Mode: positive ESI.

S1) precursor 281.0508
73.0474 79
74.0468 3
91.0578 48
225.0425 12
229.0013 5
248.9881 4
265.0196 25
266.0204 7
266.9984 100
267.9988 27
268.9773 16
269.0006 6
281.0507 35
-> Likely siloxane background ion. Estimated probability 0.95. Eluted at 884 s.

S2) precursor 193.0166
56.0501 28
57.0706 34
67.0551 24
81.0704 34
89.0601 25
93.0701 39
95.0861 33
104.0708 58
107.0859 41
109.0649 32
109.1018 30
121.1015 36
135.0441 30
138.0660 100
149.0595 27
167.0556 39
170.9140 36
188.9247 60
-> Low-mass fragments fit 89.0601 C4H9O2+. No confident formula. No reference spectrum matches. Eluted at 884 s.

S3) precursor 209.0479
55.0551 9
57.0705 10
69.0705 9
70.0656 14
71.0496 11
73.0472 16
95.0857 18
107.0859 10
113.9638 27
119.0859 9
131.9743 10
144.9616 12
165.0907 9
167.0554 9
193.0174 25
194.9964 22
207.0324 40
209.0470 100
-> Likely siloxane background ion. This scan alone may not settle the call. Estimated probability 0.93. Eluted at 885 s.

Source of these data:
Source given for the study: environmental samples
MS platform: Q Exactive HF
Preparation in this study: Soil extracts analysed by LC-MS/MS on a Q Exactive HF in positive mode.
Method: positive mode LC-MS/MS, Q Exactive HF
Material: forest soil
Setting: forest
Project: Tuebingen Forest Soil Meta-Metabolome
Repository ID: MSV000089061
